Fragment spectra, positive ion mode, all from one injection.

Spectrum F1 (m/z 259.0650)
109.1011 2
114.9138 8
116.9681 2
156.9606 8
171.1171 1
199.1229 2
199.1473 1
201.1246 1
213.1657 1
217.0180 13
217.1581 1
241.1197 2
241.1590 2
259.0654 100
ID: Neutral losses: C3H6 to 217.0180. Fragments with one fitting formula: 109.1011 C8H13+. Formula: undetermined. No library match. tR 4789 s.

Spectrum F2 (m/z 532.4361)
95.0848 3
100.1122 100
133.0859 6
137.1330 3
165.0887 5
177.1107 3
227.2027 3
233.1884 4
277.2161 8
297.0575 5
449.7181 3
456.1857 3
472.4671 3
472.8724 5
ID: Ion formula probably C33H58NO4+. This scan alone may not settle the call. tR 4794 s.
Assigned peaks: 277.2161: C18H29O2+ | 100.1122: C6H14N+

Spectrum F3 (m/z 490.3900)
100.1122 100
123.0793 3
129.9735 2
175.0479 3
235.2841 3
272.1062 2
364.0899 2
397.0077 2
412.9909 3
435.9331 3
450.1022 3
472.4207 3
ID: Fragments with one fitting formula: 100.1122 C6H14N+. Ranked ion formulas (unconfirmed): C30H52NO4+ (36% of fragment height). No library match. tR 4795 s.

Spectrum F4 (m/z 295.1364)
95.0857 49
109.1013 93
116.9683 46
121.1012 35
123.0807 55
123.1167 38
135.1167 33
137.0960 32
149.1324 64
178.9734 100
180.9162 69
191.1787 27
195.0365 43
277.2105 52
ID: Fragments with one fitting formula: 149.1324 C11H17+, 135.1167 C10H15+, 123.1167 C9H15+, 123.0807 C8H11O+, 121.1012 C9H13+, 109.1013 C8H13+, 95.0857 C7H11+. Formula: undetermined. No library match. tR 4802 s.

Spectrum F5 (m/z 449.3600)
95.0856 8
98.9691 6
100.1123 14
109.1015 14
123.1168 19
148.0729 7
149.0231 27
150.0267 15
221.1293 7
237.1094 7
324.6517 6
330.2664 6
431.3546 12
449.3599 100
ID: Fragments with one fitting formula: 123.1168 C9H15+, 109.1015 C8H13+, 100.1123 C6H14N+, 95.0856 C7H11+. Formula: undetermined. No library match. tR 4805 s.

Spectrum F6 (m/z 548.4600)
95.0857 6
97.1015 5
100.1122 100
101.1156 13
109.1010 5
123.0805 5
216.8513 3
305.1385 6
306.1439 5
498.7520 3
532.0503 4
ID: Fragments with one fitting formula: 123.0805 C8H11O+, 100.1122 C6H14N+, 97.1015 C7H13+, 95.0857 C7H11+. Formula: undetermined. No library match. tR 4813 s.

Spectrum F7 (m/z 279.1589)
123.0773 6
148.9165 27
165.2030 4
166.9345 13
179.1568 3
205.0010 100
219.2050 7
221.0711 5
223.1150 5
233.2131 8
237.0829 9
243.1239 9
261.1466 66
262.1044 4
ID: Ion formula probably C16H23O4+. Much of the strong signal is not assigned to this ion. tR 4826 s.

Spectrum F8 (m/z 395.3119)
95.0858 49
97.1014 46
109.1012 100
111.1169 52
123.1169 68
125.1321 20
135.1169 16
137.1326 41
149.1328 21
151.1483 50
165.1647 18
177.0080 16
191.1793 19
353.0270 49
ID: Fragments with one fitting formula: 165.1647 C12H21+, 151.1483 C11H19+, 149.1328 C11H17+, 137.1326 C10H17+, 135.1169 C10H15+, 125.1321 C9H17+, 123.1169 C9H15+, 111.1169 C8H15+, 109.1012 C8H13+, 97.1014 C7H13+, 95.0858 C7H11+. Formula: undetermined. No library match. tR 4828 s.

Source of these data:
Sample origin: Mus musculus
Instrument: LTQ Orbitrap Velos
Material: lung
Method: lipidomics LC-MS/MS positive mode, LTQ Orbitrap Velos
Time: 2 days
Title: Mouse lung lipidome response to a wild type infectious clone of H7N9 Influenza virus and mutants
Tags: omics, lipidomics, H7N9
Repository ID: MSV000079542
